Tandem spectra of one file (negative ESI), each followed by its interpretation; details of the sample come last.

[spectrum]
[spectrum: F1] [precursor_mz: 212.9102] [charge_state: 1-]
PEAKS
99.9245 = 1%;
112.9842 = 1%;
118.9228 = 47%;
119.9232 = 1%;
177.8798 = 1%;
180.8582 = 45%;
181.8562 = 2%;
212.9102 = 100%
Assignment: Likely inorganic or metal-containing ion. Estimated probability 0.80. RT 1936 s. Energy setting: 21.5.

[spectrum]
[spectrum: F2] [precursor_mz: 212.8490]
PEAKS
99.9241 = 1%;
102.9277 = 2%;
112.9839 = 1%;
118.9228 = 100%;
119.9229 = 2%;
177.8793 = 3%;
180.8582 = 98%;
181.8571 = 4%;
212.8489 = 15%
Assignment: Likely inorganic or metal-containing ion. Estimated probability 0.80. The spectrum may be mixed. RT 1936 s. Energy setting: 21.5.

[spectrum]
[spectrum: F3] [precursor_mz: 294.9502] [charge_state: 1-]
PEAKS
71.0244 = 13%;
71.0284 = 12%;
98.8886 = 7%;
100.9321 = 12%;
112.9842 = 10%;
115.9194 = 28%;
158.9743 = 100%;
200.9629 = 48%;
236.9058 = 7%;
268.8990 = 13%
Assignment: Likely inorganic or metal-containing ion. Estimated probability 0.80. RT 1936 s. Energy setting: 21.5.

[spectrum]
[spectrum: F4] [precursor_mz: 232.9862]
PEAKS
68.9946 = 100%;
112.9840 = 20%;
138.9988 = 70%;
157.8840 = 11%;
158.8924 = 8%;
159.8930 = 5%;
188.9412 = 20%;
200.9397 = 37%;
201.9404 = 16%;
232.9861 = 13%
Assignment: Likely inorganic or metal-containing ion. Estimated probability 0.80. The spectrum may be mixed. RT 1936 s. Energy setting: 21.5.

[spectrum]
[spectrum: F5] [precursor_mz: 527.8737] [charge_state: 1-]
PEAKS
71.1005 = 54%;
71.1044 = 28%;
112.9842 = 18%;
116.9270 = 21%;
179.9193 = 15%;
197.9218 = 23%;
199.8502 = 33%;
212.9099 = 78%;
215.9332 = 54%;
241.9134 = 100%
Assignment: Likely inorganic or metal-containing ion. Estimated probability 0.65. RT 1936 s. Energy setting: 21.5.

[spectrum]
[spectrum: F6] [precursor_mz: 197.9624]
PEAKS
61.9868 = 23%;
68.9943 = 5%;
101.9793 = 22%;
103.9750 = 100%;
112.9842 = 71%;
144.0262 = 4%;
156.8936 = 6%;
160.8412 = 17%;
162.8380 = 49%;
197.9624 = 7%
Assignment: Likely inorganic or metal-containing ion. Estimated probability 0.80. RT 1937 s. Energy setting: 21.5.

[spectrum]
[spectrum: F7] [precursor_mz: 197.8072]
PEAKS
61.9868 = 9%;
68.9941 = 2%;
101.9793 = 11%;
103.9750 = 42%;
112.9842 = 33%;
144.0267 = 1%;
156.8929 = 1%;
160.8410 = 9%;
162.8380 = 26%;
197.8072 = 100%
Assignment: Likely inorganic or metal-containing ion. Estimated probability 0.80. The spectrum may be mixed. RT 1937 s. Energy setting: 21.5.

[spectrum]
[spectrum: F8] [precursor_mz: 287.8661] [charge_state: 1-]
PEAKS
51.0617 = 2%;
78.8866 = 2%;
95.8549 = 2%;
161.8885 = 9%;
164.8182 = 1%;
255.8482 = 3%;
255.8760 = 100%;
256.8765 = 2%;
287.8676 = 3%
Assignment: Likely inorganic or metal-containing ion. This scan alone may not settle the call. Estimated probability 0.78. RT 1937 s. Energy setting: 21.5.

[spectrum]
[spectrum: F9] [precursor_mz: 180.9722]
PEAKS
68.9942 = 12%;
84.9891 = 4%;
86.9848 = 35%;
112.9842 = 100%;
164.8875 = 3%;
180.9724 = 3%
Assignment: Likely inorganic or metal-containing ion. Estimated probability 0.80. RT 1937 s. Energy setting: 21.5.

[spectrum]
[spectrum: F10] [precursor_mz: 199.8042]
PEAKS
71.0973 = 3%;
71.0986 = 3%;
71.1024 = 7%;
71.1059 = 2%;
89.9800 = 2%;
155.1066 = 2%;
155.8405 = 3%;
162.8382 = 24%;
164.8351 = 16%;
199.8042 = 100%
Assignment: Likely inorganic or metal-containing ion. Estimated probability 0.80. RT 1937 s. Energy setting: 21.5.

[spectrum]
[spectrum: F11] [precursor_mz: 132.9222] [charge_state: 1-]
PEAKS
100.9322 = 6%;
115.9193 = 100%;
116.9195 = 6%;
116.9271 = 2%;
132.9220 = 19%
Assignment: Likely inorganic or metal-containing ion. This scan alone may not settle the call. Estimated probability 0.76. RT 1937 s. Energy setting: 21.5.

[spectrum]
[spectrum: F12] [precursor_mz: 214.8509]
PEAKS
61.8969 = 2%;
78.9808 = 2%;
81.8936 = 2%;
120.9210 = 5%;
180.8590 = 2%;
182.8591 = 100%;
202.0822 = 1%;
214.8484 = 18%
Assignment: Likely inorganic or metal-containing ion. This scan alone may not settle the call. Estimated probability 0.78. The spectrum may be mixed. RT 1938 s. Energy setting: 21.5.

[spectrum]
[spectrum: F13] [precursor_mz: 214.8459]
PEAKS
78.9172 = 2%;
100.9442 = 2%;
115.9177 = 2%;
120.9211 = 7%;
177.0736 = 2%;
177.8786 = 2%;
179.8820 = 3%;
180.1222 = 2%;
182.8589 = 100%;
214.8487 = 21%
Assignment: Likely inorganic or metal-containing ion. This scan alone may not settle the call. Estimated probability 0.78. The spectrum may be mixed. RT 1938 s. Energy setting: 21.5.

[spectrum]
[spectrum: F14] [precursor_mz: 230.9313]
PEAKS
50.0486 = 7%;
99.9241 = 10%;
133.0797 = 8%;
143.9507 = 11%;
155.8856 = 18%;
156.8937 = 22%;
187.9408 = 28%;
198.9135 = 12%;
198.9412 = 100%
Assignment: Likely inorganic or metal-containing ion. Estimated probability 0.80. RT 1938 s. Energy setting: 21.5.

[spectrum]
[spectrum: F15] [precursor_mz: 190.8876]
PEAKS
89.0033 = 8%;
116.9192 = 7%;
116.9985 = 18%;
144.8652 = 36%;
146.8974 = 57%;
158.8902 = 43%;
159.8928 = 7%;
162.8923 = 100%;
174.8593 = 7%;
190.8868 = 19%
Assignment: Likely inorganic or metal-containing ion. Estimated probability 0.80. The spectrum may be mixed. RT 1938 s. Energy setting: 21.5.

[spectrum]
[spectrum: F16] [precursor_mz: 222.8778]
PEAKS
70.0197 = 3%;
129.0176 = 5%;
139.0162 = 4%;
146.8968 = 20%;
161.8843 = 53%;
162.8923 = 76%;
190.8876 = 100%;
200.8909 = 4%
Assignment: Likely inorganic or metal-containing ion. Estimated probability 0.80. RT 1938 s. Energy setting: 21.5.

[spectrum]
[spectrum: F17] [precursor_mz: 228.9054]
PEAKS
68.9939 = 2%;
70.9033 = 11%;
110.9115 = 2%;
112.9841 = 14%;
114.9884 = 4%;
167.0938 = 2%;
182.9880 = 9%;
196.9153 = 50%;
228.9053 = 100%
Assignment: Likely inorganic or metal-containing ion. Estimated probability 0.80. RT 1939 s. Energy setting: 21.5.

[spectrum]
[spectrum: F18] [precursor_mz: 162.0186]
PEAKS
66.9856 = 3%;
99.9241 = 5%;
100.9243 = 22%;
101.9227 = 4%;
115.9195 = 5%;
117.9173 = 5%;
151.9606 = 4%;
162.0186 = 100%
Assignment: Likely inorganic or metal-containing ion. Estimated probability 0.80. RT 1939 s. Energy setting: 21.5.

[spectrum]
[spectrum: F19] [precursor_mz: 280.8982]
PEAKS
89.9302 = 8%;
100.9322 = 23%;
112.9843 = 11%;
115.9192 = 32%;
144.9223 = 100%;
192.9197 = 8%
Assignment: Likely inorganic or metal-containing ion. Estimated probability 0.80. RT 1939 s. Energy setting: 21.5.

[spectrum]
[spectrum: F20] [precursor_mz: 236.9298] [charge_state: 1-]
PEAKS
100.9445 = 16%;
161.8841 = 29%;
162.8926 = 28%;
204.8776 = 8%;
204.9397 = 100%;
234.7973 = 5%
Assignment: Likely inorganic or metal-containing ion. Estimated probability 0.80. RT 1939 s. Energy setting: 21.5.

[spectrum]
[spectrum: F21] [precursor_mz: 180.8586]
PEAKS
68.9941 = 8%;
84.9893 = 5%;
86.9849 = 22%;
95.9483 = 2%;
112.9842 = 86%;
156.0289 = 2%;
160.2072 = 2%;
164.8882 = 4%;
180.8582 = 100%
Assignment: Likely inorganic or metal-containing ion. Estimated probability 0.80. The spectrum may be mixed. RT 1940 s. Energy setting: 21.5.

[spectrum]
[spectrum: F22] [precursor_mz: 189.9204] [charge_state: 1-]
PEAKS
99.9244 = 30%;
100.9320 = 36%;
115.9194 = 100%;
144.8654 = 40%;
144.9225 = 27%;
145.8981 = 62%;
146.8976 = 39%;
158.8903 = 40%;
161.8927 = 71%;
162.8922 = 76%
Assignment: Likely inorganic or metal-containing ion. Estimated probability 0.80. RT 1940 s. Energy setting: 21.5.

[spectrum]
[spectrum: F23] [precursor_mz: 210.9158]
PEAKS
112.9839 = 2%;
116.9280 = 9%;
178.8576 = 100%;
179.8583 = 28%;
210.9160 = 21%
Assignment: Likely inorganic or metal-containing ion. Estimated probability 0.80. The spectrum may be mixed. RT 1940 s. Energy setting: 21.5.

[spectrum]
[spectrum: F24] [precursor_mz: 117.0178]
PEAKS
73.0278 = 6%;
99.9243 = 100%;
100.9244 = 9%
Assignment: Likely inorganic or metal-containing ion. This scan alone may not settle the call. Estimated probability 0.78. The spectrum may be mixed. RT 1940 s. Energy setting: 21.5.

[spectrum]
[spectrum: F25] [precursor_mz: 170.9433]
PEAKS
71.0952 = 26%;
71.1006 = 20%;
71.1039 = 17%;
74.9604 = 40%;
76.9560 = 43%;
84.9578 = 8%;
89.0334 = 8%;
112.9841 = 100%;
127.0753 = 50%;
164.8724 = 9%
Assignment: Likely inorganic or metal-containing ion. This scan alone may not settle the call. Estimated probability 0.78. The spectrum may be mixed. RT 1940 s. Energy setting: 21.5.

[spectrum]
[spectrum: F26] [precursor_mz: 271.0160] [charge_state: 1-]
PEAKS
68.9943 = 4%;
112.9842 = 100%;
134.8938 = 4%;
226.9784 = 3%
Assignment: Likely inorganic or metal-containing ion. Estimated probability 0.80. RT 1941 s. Energy setting: 21.5.

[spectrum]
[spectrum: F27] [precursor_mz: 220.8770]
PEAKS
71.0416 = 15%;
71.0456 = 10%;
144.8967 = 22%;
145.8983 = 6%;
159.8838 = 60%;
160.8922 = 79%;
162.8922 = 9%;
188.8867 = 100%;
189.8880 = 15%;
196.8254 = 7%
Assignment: Likely inorganic or metal-containing ion. Estimated probability 0.80. RT 1941 s. Energy setting: 21.5.

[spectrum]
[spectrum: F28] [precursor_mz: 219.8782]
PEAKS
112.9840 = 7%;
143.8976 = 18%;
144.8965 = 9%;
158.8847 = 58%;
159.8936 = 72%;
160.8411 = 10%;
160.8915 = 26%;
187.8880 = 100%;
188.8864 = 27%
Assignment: Likely inorganic or metal-containing ion. Estimated probability 0.80. RT 1941 s. Energy setting: 21.5.

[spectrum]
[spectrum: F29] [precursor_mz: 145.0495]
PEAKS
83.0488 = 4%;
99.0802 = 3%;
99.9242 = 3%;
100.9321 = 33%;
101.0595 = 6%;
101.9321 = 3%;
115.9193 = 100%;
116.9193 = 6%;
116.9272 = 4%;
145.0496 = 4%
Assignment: Likely inorganic or metal-containing ion. Estimated probability 0.80. The spectrum may be mixed. RT 1941 s. Energy setting: 21.5.

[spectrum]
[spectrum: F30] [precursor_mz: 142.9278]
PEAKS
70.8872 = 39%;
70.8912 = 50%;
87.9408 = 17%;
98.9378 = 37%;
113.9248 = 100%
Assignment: Likely inorganic or metal-containing ion. Estimated probability 0.80. RT 1941 s. Energy setting: 21.5.

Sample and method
Sample origin: Solanum lycopersicum
Acquired on: Thermo Q Exactive Plus Orbitrap
Preparation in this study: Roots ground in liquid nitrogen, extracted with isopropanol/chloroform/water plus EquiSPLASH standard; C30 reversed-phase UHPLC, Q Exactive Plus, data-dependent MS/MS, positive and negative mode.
Treatment: control (no waterlogging)
Material: roots
Extract: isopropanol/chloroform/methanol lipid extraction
Method: C30 reversed phase, negative mode
Strain: Moneymaker
Data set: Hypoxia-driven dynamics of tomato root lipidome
